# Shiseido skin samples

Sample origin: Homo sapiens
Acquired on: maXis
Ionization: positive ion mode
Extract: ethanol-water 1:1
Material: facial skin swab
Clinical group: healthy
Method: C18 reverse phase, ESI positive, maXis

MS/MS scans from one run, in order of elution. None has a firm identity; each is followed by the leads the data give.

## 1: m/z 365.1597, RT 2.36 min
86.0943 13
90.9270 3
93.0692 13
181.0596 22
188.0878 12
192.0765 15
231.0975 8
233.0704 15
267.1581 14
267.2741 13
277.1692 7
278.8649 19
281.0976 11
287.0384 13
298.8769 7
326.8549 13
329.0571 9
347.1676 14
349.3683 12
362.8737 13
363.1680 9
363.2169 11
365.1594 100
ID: Best ion formula, uncertain: C14H30KO8+. This ion alone may not settle the call.

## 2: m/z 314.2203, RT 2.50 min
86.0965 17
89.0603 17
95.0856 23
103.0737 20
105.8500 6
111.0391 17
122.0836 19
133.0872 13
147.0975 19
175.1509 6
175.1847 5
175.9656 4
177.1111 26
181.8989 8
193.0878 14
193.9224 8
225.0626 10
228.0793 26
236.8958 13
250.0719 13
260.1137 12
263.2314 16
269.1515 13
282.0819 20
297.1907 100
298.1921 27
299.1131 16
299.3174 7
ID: Best ion formula, uncertain: C13H32NO7+. A better scan would help confirm this.

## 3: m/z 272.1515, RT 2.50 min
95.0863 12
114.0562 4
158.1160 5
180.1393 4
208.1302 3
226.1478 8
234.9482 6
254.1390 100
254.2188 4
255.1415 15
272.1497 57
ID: Tentative formulas, best first: C13H22NO5+ 0.77. Top candidate: [M+H]+ of C13H21NO5. Mass differences fit H2O to 254.1390. By mass alone: 95.0863 C7H11+.

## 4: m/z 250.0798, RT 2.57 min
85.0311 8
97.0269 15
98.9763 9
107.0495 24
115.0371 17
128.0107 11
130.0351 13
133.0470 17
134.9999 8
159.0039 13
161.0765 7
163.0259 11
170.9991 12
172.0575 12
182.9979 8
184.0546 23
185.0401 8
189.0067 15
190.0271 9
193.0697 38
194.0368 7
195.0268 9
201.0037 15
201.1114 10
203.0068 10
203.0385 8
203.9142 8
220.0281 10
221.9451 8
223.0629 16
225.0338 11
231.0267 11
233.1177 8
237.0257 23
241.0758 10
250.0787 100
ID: Tentative formulas, best first: C12H10F2N3O+ 0.26.

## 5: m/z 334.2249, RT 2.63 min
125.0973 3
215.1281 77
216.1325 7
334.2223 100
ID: Tentative formulas, best first: C16H32NO6+ 0.16.

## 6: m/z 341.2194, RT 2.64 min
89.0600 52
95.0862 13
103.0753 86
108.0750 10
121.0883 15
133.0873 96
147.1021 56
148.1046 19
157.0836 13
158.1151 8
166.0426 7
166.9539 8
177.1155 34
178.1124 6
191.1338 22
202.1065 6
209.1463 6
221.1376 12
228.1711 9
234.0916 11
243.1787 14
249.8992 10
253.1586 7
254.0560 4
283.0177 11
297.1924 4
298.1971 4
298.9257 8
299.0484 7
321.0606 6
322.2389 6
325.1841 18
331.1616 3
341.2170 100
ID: Best ion formula, uncertain: C15H33O8+.
Candidates for C15H32O8 [M+H]+, with the chance of each: COCCOCCOCCOCCOCCOCCOCCO: 38%; OCCOCCOCCCOCCOCCOCCOCCO (in silico): 3%; none of these: 59%

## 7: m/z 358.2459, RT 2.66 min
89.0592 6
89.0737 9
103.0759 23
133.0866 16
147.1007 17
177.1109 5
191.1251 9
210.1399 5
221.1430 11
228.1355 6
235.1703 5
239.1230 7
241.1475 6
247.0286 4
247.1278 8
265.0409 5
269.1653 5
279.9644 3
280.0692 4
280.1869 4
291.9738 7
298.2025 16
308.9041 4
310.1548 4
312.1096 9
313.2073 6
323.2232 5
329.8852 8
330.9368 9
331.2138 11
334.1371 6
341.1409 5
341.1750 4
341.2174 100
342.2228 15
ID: Mass differences fit NH3 to 341.2174. By mass alone: 89.0592 C4H9O2+.

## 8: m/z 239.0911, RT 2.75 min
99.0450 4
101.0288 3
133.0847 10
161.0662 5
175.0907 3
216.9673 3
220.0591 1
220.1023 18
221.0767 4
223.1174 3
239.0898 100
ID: Best ion formula, uncertain: C12H15O5+. The call may need more than this one scan.

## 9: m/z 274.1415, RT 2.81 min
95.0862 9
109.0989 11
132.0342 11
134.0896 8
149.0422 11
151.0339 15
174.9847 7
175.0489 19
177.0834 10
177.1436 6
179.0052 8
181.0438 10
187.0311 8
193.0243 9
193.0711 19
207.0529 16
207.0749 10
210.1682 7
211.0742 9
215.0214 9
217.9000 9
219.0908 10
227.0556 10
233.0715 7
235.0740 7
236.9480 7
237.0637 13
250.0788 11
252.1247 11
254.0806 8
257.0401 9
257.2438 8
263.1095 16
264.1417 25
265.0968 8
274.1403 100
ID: By mass alone: 95.0862 C7H11+.

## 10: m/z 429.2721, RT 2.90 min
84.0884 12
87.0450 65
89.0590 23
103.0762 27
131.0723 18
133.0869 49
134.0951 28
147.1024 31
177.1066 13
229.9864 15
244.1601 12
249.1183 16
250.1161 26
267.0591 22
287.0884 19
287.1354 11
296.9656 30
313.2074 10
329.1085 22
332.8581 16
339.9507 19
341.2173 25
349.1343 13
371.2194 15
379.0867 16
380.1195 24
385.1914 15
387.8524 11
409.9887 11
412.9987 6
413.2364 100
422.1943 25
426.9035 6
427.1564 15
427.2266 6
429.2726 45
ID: [M+H]+ of C19H40O10, probably nonaethylene glycol monomethyl ether, COCCOCCOCCOCCOCCOCCOCCOCCOCCO. A better scan would help confirm this.
Candidates for C19H40O10 [M+H]+, with the chance of each: nonaethylene glycol monomethyl ether, COCCOCCOCCOCCOCCOCCOCCOCCOCCO: 71%; none of these: 29%

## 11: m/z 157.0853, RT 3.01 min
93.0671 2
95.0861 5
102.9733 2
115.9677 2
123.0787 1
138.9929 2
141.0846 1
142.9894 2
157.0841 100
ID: Best ion formula, uncertain: C8H13O3+. A better scan would help confirm this.

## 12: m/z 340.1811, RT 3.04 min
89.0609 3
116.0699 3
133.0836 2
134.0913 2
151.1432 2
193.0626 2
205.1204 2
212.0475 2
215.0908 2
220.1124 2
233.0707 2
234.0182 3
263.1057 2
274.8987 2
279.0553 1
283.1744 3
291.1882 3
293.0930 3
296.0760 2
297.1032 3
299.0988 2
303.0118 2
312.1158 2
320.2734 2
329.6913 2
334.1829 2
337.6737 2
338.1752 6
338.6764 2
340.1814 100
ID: By mass alone: 116.0699 C5H10NO2+, 89.0609 C4H9O2+. Often a marker: 89.0609 (polyethylene glycol unit); isomers are possible.

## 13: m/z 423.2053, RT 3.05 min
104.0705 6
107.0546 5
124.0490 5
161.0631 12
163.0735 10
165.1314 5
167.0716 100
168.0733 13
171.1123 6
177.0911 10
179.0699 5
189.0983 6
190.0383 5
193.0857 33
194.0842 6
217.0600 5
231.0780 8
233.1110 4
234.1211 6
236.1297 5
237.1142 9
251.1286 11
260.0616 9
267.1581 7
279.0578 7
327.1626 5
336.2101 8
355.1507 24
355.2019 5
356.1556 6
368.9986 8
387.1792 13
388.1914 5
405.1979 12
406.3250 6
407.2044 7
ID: Tentatively 5,5'-Dimethoxysecoisolariciresinol, COc1cc(CC(CO)C(CO)Cc2cc(OC)c(O)c(OC)c2)cc(OC)c1O (C22H30O8, [M+H]+).
Candidates for C22H30O8 [M+H]+, with the chance of each: 5,5'-Dimethoxysecoisolariciresinol, COc1cc(CC(CO)C(CO)Cc2cc(OC)c(O)c(OC)c2)cc(OC)c1O: 52%; none of these: 48%

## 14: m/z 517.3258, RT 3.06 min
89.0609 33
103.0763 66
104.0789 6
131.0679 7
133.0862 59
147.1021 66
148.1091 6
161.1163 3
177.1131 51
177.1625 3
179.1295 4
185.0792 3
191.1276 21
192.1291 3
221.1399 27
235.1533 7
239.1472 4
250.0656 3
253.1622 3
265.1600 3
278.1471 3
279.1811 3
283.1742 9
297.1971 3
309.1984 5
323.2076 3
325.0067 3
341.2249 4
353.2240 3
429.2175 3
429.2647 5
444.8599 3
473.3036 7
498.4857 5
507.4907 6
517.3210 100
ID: Tentatively COCCOCCOCCOCCOCCOCCOCCOCCOCCOCCOCCO (C23H48O12, [M+H]+). Class: Organooxygen compounds.
Candidates for C23H48O12 [M+H]+, with the chance of each: COCCOCCOCCOCCOCCOCCOCCOCCOCCOCCOCCO: 51%; CC(O)COCCOCCOCCOCCOCCOCCOCCOCCOCCOCCO: 4%; none of these: 45%

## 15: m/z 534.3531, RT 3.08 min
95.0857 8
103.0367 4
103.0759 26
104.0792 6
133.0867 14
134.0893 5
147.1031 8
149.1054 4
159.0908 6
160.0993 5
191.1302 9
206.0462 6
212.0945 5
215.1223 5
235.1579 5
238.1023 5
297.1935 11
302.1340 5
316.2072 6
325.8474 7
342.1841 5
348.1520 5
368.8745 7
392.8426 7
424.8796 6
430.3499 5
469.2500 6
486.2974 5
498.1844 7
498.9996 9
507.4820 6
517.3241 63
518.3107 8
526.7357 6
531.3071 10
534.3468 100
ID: Best ion formula, uncertain: C23H52NO12+. A better scan would help confirm this.
Candidates for C23H48O12 [M+NH4]+, with the chance of each: OCCCOCCOCCOCCOCCOCCOCCOCCOCCOCCOCCO: 15%; none of these: 85%

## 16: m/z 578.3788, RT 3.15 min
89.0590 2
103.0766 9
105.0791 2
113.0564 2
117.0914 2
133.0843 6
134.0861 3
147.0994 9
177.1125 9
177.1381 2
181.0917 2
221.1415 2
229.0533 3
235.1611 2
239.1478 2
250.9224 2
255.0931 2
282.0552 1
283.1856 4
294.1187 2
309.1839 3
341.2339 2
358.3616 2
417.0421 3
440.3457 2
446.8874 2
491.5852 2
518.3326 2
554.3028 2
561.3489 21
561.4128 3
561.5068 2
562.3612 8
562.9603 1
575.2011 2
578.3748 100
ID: Best ion formula, uncertain: C25H56NO13+. A better scan would help confirm this.
Candidates for C25H52O13 [M+NH4]+, with the chance of each: COCCOCCOCCOCCOCCOCCOCCOCCOCCOCCOCCOCCO: 30%; none of these: 70%
